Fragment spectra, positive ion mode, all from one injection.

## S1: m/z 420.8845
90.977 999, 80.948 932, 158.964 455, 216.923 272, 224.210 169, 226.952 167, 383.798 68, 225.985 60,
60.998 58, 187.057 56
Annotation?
Likely inorganic or metal-containing ion. Confidence 0.80. Elutes at 489 s.

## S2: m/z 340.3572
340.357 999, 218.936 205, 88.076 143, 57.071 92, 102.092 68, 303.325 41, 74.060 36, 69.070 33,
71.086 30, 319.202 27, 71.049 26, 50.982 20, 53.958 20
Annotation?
Likely formula C22H45NO ([M+H]+, ion C22H46NO+). Confidence 0.76. Elutes at 409 s.
Structure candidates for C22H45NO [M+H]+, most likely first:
39% Docosanamide, CCCCCCCCCCCCCCCCCCCCCC(N)=O
6% 4-octadecylmorpholine, CCCCCCCCCCCCCCCCCCN1CCOCC1
55% none of these
Peak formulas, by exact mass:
57.071: C4H9+
69.070: C5H9+
71.049: C4H7O+
71.086: C5H11+
74.060: C3H8NO+
88.076: C4H10NO+
102.092: C5H12NO+
340.357: C22H46NO+ precursor

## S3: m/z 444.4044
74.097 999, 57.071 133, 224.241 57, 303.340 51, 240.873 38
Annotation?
The ion is C26H54NO4+. This scan alone may not settle the call. Confidence 0.93. Elutes at 393 s.
Structure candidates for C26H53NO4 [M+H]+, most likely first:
18% (1-hydroxy-3-octadecoxypropan-2-yl) N-butylcarbamate, CCCCCCCCCCCCCCCCCCOCC(CO)OC(=O)NCCCC
82% none of these
Peak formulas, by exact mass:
57.071: C4H9+
74.097: C4H12N+

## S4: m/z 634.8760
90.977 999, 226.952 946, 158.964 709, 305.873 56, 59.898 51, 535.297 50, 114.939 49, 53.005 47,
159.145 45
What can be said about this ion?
Likely inorganic or metal-containing ion. Confidence 0.80. Elutes at 488 s.

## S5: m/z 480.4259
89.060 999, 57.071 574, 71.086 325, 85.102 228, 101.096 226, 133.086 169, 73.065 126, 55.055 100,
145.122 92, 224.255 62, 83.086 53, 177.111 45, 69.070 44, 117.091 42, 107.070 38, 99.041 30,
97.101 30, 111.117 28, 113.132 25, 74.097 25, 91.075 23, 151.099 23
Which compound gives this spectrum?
Tentatively CCCCCCCCCCCCOCCOCCOCCOCCOCCOCCCC or a related isomer (C26H54O6, [M+NH4]+). Class: Organooxygen compounds. Confidence 0.68. Elutes at 383 s.
Structure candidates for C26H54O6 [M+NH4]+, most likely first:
68% CCCCCCCCCCCCOCCOCCOCCOCCOCCOCCCC
32% none of these
Peak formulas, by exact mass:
55.055: C4H7+
57.071: C4H9+
69.070: C5H9+
71.086: C5H11+
73.065: C4H9O+
83.086: C6H11+
85.102: C6H13+
101.096: C6H13O+
117.091: C6H13O2+
145.122: C8H17O2+

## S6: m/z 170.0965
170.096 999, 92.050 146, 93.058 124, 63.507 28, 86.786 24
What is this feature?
The ion is C12H12N+. Confidence 1.00. Elutes at 420 s.
Peak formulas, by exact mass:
92.050: C6H6N+
93.058: C6H7N+•
170.096: C12H12N+ precursor

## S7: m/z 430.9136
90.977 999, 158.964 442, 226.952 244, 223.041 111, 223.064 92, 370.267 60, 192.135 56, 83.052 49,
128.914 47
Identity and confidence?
Probably not a sample metabolite as such: salt cluster ion, C6H6O12Na7+. Confidence 0.84. Elutes at 491 s.

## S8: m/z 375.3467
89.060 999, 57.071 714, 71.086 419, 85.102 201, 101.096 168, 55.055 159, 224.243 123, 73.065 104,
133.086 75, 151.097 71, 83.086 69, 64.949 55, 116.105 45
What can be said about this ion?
Tentatively 1-[2-[2-(2-butoxyethoxy)ethoxy]ethoxy]dodecane, CCCCCCCCCCCCOCCOCCOCCOCCCC or a related isomer (C22H46O4, [M+H]+). Class: Organooxygen compounds. Confidence 0.62. Elutes at 387 s.
Structure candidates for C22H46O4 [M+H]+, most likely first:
62% 1-[2-[2-(2-butoxyethoxy)ethoxy]ethoxy]dodecane, CCCCCCCCCCCCOCCOCCOCCOCCCC
9% 2-[2-(2-hexadecoxyethoxy)ethoxy]ethanol, CCCCCCCCCCCCCCCCOCCOCCOCCO
29% none of these
Peak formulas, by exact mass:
55.055: C4H7+
57.071: C4H9+
71.086: C5H11+
73.065: C4H9O+
83.086: C6H11+
85.102: C6H13+
101.096: C6H13O+
151.097: C6H15O4+

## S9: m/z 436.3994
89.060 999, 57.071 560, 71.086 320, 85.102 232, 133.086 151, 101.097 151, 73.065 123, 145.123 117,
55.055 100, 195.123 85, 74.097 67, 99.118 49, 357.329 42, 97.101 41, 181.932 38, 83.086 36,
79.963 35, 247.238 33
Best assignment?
Tentatively 1-[2-[2-[2-(2-butoxyethoxy)ethoxy]ethoxy]ethoxy]dodecane, CCCCCCCCCCCCOCCOCCOCCOCCOCCCC or a related isomer (C24H50O5, [M+NH4]+). Confidence 0.64. Elutes at 385 s.
Structure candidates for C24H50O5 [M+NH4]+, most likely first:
64% 1-[2-[2-[2-(2-butoxyethoxy)ethoxy]ethoxy]ethoxy]dodecane, CCCCCCCCCCCCOCCOCCOCCOCCOCCCC
36% none of these
Peak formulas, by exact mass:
55.055: C4H7+
57.071: C4H9+
71.086: C5H11+
73.065: C4H9O+
85.102: C6H13+
97.101: C7H13+
99.118: C7H15+
101.097: C6H13O+
145.123: C8H17O2+
195.123: C8H19O5+

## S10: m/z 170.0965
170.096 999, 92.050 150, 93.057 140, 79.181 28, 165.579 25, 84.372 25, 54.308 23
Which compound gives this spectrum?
The ion is C12H12N+. Confidence 1.00. Elutes at 428 s.
Peak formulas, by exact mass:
92.050: C6H6N+
93.057: C6H7N+•
170.096: C12H12N+ precursor

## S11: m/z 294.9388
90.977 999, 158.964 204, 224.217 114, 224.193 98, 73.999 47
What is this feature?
Likely inorganic or metal-containing ion. Confidence 0.65. Elutes at 488 s.

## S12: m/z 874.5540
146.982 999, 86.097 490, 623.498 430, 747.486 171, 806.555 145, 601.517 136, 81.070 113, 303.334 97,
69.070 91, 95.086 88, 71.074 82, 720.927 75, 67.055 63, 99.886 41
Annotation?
Small ions: 95.086 C7H11+, 86.097 C5H12N+, 81.070 C6H9+, 69.070 C5H9+, 67.055 C5H7+. Often a marker: 86.097 (leucine or isoleucine immonium); isomers are possible. Elutes at 488 s.

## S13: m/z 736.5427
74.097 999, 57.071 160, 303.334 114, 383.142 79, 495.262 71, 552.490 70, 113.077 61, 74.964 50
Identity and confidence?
Tentative composition C51H71NNaO+. This scan alone may not settle the call. Confidence 0.86. Elutes at 394 s.
Peak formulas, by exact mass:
57.071: C4H9+
74.097: C4H12N+
383.142: C27H20NaO+

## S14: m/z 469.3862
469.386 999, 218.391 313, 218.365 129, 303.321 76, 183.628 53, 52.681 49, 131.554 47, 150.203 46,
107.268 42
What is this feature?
The ion is C26H54NaO5+. This ion alone may not settle the call. Elutes at 399 s.

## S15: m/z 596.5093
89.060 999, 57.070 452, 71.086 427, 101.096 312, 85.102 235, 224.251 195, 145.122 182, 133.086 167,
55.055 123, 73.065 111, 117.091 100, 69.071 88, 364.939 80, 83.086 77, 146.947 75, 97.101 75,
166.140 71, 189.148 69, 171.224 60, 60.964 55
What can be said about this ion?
Likely formula C32H66O8 ([M+NH4]+, ion C32H70NO8+). Class: Organooxygen compounds. Confidence 0.82. Elutes at 394 s.
Structure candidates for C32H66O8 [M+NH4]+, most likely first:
49% CCCCCCCCCCCCCCCCCCOCCOCCOCCOCCOCCOCCOCCO
51% none of these
Peak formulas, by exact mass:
55.055: C4H7+
57.070: C4H9+
69.071: C5H9+
71.086: C5H11+
73.065: C4H9O+
83.086: C6H11+
85.102: C6H13+
97.101: C7H13+
101.096: C6H13O+
117.091: C6H13O2+
145.122: C8H17O2+
189.148: C10H21O3+

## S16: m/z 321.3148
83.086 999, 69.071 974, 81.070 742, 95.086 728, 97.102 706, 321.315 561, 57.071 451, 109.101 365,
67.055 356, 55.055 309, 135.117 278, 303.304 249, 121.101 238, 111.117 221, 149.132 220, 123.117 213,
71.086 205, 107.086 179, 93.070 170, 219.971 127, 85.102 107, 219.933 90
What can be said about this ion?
Likely formula C22H42O2 ([M+H-H2O]+, ion C22H41O+). Class: Fatty Acyls. Confidence 0.86. Elutes at 393 s.
Peak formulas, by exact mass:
55.055: C4H7+
57.071: C4H9+
67.055: C5H7+
69.071: C5H9+
71.086: C5H11+
81.070: C6H9+
83.086: C6H11+
85.102: C6H13+
93.070: C7H9+
95.086: C7H11+
97.102: C7H13+
107.086: C8H11+
109.101: C8H13+
111.117: C8H15+
121.101: C9H13+
123.117: C9H15+
135.117: C10H15+
149.132: C11H17+
321.315: C22H41O+ precursor

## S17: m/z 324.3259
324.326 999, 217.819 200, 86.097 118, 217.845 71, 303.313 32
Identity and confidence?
Likely formula C21H41NO ([M+H]+, ion C21H42NO+). Elutes at 396 s.

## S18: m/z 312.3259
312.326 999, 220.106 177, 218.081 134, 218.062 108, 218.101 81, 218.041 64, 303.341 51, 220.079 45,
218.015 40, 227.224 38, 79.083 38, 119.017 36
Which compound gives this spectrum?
Tentative composition C20H42NO+. This scan alone may not settle the call. Elutes at 397 s.

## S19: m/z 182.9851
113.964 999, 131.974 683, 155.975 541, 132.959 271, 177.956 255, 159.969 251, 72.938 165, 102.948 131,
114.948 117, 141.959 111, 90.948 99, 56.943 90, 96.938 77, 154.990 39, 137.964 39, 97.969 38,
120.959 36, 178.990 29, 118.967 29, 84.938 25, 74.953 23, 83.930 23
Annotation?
Likely inorganic or metal-containing ion. Confidence 0.80. Elutes at 492 s.

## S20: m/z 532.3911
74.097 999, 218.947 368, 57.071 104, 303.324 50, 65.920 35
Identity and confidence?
The ion is C32H55NO3P+. Class: Benzene and substituted derivatives. This scan alone may not settle the call. Confidence 0.90. Elutes at 392 s.
Peak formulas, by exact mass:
57.071: C4H9+

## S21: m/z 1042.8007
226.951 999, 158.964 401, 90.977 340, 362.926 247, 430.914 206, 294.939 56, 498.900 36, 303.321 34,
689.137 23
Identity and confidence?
Probably not a sample metabolite as such: salt cluster ion, C15H11O26F6Na14+. Confidence 0.90. Elutes at 489 s.

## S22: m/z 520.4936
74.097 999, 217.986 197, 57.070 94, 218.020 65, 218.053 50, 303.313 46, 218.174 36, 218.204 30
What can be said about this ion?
Small ions: 74.097 C4H12N+, 57.070 C4H9+. Elutes at 399 s.

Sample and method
Organisms in the study include: Botrytis cinerea, Bacillus subtilis
Mass spectrometer: Q Exactive HF
Method: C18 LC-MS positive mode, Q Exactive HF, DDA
Title: Botrytis-Bacillus - Interaction
Keywords: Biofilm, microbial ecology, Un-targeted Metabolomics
